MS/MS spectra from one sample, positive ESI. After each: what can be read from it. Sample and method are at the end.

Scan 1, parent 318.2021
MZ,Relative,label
159.112,100,C7H15N2O2+ (loss of C7H13NO3)
160.115,17,
72.082,15,
114.092,13,C6H12NO+
86.096,10,C5H12N+
102.091,7,C5H12NO+
110.071,6,C5H8N3+
129.103,6,
187.109,6,
128.106,5,C7H14NO+ (loss of C7H14N2O4)
316.214,5,
175.121,5,
130.088,4,
120.079,4,
197.129,4,
What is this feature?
C14H28N3O5+; most likely C14H27N3O5 as [M+H]+. No structure assigned. A better scan would help confirm this. Elutes at 2.6 min.
Candidates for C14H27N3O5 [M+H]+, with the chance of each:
Ser-Val-Leu, CC(C)CC(NC(=O)C(NC(=O)C(N)CO)C(C)C)C(=O)O (7%)
Ser-Val-Ile, CCC(C)C(NC(=O)C(NC(=O)C(N)CO)C(C)C)C(=O)O (5%)
other (88%)

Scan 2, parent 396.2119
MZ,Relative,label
187.143,100,C9H19N2O2+
136.076,20,C8H10NO+
110.071,17,C5H8N3+
142.123,15,
129.102,14,
86.097,13,
101.070,13,C4H9N2O+
120.081,10,
188.145,10,
169.133,8,C9H17N2O+
182.080,7,C9H12NO3+
165.053,6,
226.119,6,C10H16N3O3+ (loss of C9H14O3)
143.116,6,C7H15N2O+
215.140,5,
84.082,4,
231.097,4,C9H15N2O5+ (loss of C10H15NO)
272.176,4,
Best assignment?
C19H30N3O6+; most likely C19H29N3O6 as [M+H]+. No structure assigned. Likely class: Polypeptides. Elutes at 2.8 min.
Candidates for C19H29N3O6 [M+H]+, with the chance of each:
Thr-Leu-Tyr, CC(C)CC(NC(=O)C(N)C(C)O)C(=O)NC(Cc1ccc(O)cc1)C(=O)O (27%)
Thr-Ile-Tyr, CCC(C)C(NC(=O)C(N)C(C)O)C(=O)NC(Cc1ccc(O)cc1)C(=O)O (11%)
other (62%)

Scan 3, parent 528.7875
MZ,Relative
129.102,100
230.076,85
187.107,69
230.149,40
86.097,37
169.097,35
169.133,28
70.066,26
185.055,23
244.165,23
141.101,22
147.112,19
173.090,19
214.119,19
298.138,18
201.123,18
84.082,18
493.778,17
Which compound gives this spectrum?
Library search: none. Formula: undetermined. Small ions: 147.112 C6H15N2O2+, 86.097 C5H12N+. Often a marker: 86.097 (leucine or isoleucine immonium); isomers are possible. Elutes at 3.3 min.

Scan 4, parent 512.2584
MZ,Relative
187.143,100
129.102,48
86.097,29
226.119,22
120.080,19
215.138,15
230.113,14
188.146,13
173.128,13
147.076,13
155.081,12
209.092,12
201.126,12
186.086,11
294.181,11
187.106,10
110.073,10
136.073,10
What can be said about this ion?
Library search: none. Formula: undetermined. Small ions: 155.081 C7H11N2O2+, 147.076 C5H11N2O3+, 86.097 C5H12N+. Often a marker: 86.097 (leucine or isoleucine immonium); isomers are possible. Elutes at 3.2 min.

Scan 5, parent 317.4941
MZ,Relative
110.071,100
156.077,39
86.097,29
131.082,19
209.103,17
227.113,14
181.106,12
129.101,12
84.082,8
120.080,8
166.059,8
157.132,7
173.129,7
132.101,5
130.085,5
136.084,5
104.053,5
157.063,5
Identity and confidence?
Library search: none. Formula: undetermined. Small ions: 110.071 C5H8N3+, 86.097 C5H12N+. Often a marker: 110.071 (histidine immonium), 86.097 (leucine or isoleucine immonium); isomers are possible. Elutes at 3.1 min.

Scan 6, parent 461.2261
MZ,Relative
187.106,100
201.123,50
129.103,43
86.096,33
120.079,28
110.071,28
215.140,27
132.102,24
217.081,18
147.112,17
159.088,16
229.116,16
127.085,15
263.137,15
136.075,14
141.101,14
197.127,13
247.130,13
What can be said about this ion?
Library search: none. Formula: undetermined. Small ions: 147.112 C6H15N2O2+, 136.075 C8H10NO+, 132.102 C6H14NO2+, 86.096 C5H12N+. Often a marker: 86.096 (leucine or isoleucine immonium); isomers are possible. Elutes at 3.3 min.

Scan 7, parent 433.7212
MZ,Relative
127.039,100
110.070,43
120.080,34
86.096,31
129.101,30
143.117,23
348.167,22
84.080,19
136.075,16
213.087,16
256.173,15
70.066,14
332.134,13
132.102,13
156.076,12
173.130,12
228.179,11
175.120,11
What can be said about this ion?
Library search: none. Formula: undetermined. Small ions: 156.076 C6H10N3O2+, 143.117 C7H15N2O+, 136.075 C8H10NO+, 132.102 C6H14NO2+, 127.039 C6H7O3+, 86.096 C5H12N+, 84.080 C5H10N+. Often a marker: 136.075 (tyrosine immonium), 86.096 (leucine or isoleucine immonium), 84.080 (lysine or pipecolate immonium); isomers are possible. Elutes at 3.0 min.

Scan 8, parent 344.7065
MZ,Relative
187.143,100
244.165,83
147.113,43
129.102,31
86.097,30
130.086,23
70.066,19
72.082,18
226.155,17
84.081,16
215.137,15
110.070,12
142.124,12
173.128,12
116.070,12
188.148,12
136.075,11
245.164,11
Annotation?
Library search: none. Formula: undetermined. Small ions: 136.075 C8H10NO+, 130.086 C6H12NO2+, 116.070 C5H10NO2+, 110.070 C5H8N3+, 86.097 C5H12N+, 84.081 C5H10N+. Often a marker: 86.097 (leucine or isoleucine immonium), 84.081 (lysine or pipecolate immonium); isomers are possible. Elutes at 3.3 min.

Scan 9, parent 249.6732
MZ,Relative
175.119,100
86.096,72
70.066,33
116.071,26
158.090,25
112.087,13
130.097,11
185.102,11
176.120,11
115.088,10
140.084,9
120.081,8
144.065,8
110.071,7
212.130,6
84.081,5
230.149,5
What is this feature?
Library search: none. Formula: undetermined. Elutes at 1.2 min.

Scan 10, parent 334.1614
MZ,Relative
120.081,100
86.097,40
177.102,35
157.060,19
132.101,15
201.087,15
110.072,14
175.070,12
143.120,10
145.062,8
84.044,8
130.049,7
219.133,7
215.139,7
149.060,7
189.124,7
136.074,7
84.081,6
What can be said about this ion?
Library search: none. Formula: undetermined. Small ions: 157.060 C6H9N2O3+, 130.049 C5H8NO3+, 84.081 C5H10N+, 84.044 C4H6NO+. Elutes at 0.8 min.

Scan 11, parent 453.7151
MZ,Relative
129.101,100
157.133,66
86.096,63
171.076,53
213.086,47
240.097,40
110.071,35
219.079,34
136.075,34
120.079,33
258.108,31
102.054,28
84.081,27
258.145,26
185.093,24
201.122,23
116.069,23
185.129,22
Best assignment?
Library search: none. Formula: undetermined. Small ions: 171.076 C7H11N2O3+, 157.133 C8H17N2O+, 116.069 C5H10NO2+, 110.071 C5H8N3+, 102.054 C4H8NO2+, 86.096 C5H12N+, 84.081 C5H10N+. Often a marker: 110.071 (histidine immonium), 86.096 (leucine or isoleucine immonium), 84.081 (lysine or pipecolate immonium); isomers are possible. Elutes at 3.2 min.

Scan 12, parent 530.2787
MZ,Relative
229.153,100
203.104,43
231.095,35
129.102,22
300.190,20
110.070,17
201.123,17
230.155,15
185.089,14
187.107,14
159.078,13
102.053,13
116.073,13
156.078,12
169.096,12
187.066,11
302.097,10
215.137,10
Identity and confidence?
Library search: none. Formula: undetermined. Elutes at 3.1 min.

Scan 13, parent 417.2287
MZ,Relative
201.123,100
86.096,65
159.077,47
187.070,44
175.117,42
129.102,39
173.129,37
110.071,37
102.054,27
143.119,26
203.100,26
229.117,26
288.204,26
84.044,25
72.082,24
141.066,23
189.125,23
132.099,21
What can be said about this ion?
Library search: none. Formula: undetermined. Small ions: 110.071 C5H8N3+, 86.096 C5H12N+, 84.044 C4H6NO+. Often a marker: 110.071 (histidine immonium), 86.096 (leucine or isoleucine immonium), 84.044 (glutamate or glutamine fragment); isomers are possible. Elutes at 3.0 min.

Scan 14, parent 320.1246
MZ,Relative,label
188.070,100,C11H10NO2+ (loss of C4H8N2O3)
146.060,36,C9H8NO+ (loss of C6H10N2O4)
130.065,20,C9H8N+ (loss of C6H10N2O5)
144.080,18,C10H10N+ (loss of C5H8N2O5)
159.092,16,C10H11N2+ (loss of C5H7NO5)
132.081,12,C9H10N+ (loss of C6H8N2O5)
170.057,11,C8H10O4+•
158.088,10,
189.074,10,
143.043,8,
274.115,8,
243.076,8,C13H11N2O3+ (loss of C2H7NO2)
175.123,7,C11H15N2+ (loss of C4H3NO5)
205.096,7,C11H13N2O2+ (loss of C4H5NO3)
110.071,7,C5H8N3+
120.083,6,
86.096,5,C5H12N+
Identity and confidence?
[M+H]+ of C15H17N3O5; a weak lead is aspartyltryptophan, NC(CC(=O)O)C(=O)NC(Cc1c[nH]c2ccccc12)C(=O)O or something close to it. Likely class: Carboxylic acids and derivatives. Elutes at 1.8 min.
Candidates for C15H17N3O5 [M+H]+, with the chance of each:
aspartyltryptophan, NC(CC(=O)O)C(=O)NC(Cc1c[nH]c2ccccc12)C(=O)O (61%)
NC(CC(=O)NC(Cc1c[nH]c2ccccc12)C(=O)O)C(=O)O (4%)
other (35%)

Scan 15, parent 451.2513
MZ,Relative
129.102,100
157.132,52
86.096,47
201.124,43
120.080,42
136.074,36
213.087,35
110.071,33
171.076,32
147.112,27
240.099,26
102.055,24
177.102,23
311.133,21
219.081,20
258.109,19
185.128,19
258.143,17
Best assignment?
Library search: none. Formula: undetermined. Small ions: 147.112 C6H15N2O2+, 102.055 C4H8NO2+, 86.096 C5H12N+. Often a marker: 86.096 (leucine or isoleucine immonium); isomers are possible. Elutes at 3.2 min.

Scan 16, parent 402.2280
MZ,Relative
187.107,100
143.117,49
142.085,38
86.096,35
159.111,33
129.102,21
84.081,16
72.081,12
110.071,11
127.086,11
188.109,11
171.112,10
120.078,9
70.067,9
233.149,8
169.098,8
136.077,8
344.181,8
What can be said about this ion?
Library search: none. Formula: undetermined. Small ions: 127.086 C6H11N2O+, 86.096 C5H12N+, 84.081 C5H10N+. Often a marker: 86.096 (leucine or isoleucine immonium), 84.081 (lysine or pipecolate immonium); isomers are possible. Elutes at 3.2 min.

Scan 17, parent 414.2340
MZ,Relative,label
215.138,100,C10H19N2O3+ (loss of C8H13N3O3)
129.065,17,C5H9N2O2+
129.102,17,
216.138,16,C14H18NO+ (loss of C4H14N4O5)
155.080,14,C7H11N2O2+
244.128,10,C10H18N3O4+ (loss of C8H14N2O2)
169.096,10,C8H13N2O2+
110.069,9,
70.065,8,C4H8N+
120.081,7,
127.086,7,C6H11N2O+
157.134,7,
169.135,7,
86.097,7,
72.081,6,C4H10N+
183.124,6,C8H15N4O+
183.146,6,
128.069,6,C6H10NO2+
Annotation?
C18H32N5O6+; most likely C18H31N5O6 as [M+H]+. No structure assigned. Elutes at 1.0 min.
Candidates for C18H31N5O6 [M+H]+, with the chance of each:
CC(NC(=O)C(N)CCC(N)=O)C(=O)N1CCCC1C(=O)NC(C(=O)O)C(C)C (in silico) (8%)
CC(N)C(=O)NC(CCC(N)=O)C(=O)N1CCCC1C(=O)NC(C(=O)O)C(C)C (in silico) (6%)
other (86%)

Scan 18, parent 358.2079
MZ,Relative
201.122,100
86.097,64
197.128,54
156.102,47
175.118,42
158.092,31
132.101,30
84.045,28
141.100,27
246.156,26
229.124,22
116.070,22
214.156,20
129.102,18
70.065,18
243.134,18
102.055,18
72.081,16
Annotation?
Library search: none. Formula: undetermined. Small ions: 156.102 C8H14NO2+, 116.070 C5H10NO2+, 102.055 C4H8NO2+, 86.097 C5H12N+, 84.045 C4H6NO+, 72.081 C4H10N+, 70.065 C4H8N+. Often a marker: 86.097 (leucine or isoleucine immonium), 84.045 (glutamate or glutamine fragment), 70.065 (proline immonium); isomers are possible. Elutes at 3.2 min.

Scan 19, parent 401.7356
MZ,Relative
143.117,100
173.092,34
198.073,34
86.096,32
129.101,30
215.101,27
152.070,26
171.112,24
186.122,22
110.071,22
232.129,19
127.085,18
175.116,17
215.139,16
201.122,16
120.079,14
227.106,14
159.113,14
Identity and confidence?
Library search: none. Formula: undetermined. Small ions: 143.117 C7H15N2O+, 86.096 C5H12N+. Often a marker: 86.096 (leucine or isoleucine immonium); isomers are possible. Elutes at 3.1 min.

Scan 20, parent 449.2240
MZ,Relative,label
243.133,100,C11H19N2O4+
171.075,86,C7H11N2O3+
197.128,65,C10H17N2O2+
132.101,56,C6H14NO2+
116.070,50,C5H10NO2+
102.055,36,C4H8NO2+
161.093,34,
300.117,32,C12H18N3O6+ (loss of C6H15NO3)
203.104,28,C11H13N3O+•
189.086,28,C7H13N2O4+
143.080,24,C6H11N2O2+
231.097,22,C9H15N2O5+
159.077,22,
84.045,17,C4H6NO+
86.096,16,C5H12N+
217.080,15,C8H13N2O5+
141.066,14,C6H9N2O2+
213.086,14,C9H13N2O4+
Which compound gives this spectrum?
C18H33N4O9+; most likely C18H32N4O9 as [M+H]+. No structure assigned. Elutes at 1.4 min.
Candidates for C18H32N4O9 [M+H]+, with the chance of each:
CC(C)CC(NC(=O)C(CCC(=O)O)NC(=O)C(NC(=O)C(N)CO)C(C)O)C(=O)O (in silico) (11%)
CCC(C)C(NC(=O)C(CCC(=O)O)NC(=O)C(NC(=O)C(N)CO)C(C)O)C(=O)O (in silico) (5%)
other (84%)

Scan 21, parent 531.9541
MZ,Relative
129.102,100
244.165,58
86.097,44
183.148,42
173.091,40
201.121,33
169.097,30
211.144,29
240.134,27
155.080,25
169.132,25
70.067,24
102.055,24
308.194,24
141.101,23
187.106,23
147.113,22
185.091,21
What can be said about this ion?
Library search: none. Formula: undetermined. Small ions: 173.091 C7H13N2O3+, 102.055 C4H8NO2+, 86.097 C5H12N+. Often a marker: 86.097 (leucine or isoleucine immonium); isomers are possible. Elutes at 3.3 min.

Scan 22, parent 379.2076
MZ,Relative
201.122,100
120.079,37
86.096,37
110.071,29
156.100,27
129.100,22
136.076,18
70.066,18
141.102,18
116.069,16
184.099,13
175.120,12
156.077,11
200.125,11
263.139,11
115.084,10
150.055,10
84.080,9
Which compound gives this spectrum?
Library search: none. Formula: undetermined. Small ions: 141.102 C7H13N2O+, 136.076 C8H10NO+, 86.096 C5H12N+, 84.080 C5H10N+. Often a marker: 136.076 (tyrosine immonium), 86.096 (leucine or isoleucine immonium); isomers are possible. Elutes at 3.0 min.

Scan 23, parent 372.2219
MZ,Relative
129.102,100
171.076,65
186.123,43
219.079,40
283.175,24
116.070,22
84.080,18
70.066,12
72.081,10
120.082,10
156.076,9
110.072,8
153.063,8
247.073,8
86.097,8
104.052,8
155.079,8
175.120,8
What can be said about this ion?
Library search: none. Formula: undetermined. Small ions: 171.076 C7H11N2O3+, 156.076 C6H10N3O2+, 116.070 C5H10NO2+, 86.097 C5H12N+, 84.080 C5H10N+, 72.081 C4H10N+. Often a marker: 84.080 (lysine or pipecolate immonium); isomers are possible. Elutes at 3.1 min.

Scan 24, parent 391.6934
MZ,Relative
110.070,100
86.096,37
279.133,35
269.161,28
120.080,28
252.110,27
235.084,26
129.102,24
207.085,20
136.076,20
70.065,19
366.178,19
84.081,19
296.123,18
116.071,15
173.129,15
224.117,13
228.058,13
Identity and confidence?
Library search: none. Formula: undetermined. Small ions: 110.070 C5H8N3+, 86.096 C5H12N+, 70.065 C4H8N+. Often a marker: 110.070 (histidine immonium), 86.096 (leucine or isoleucine immonium), 70.065 (proline immonium); isomers are possible. Elutes at 3.2 min.

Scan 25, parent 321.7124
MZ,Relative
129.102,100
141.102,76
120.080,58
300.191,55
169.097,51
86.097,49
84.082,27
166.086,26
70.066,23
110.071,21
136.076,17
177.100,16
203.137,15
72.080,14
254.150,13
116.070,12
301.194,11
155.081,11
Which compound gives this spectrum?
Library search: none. Formula: undetermined. Small ions: 116.070 C5H10NO2+, 86.097 C5H12N+, 72.080 C4H10N+. Often a marker: 86.097 (leucine or isoleucine immonium); isomers are possible. Elutes at 3.2 min.

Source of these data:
Source given for the study: food metagenome
Mass spectrometer: maXis
Study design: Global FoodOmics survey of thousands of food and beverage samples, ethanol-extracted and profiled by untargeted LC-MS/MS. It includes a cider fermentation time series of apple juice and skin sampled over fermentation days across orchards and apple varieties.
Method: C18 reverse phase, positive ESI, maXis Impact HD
Material: food
Extract: ethanol-water
Dataset: GFOP - Food - Plate1-26;28
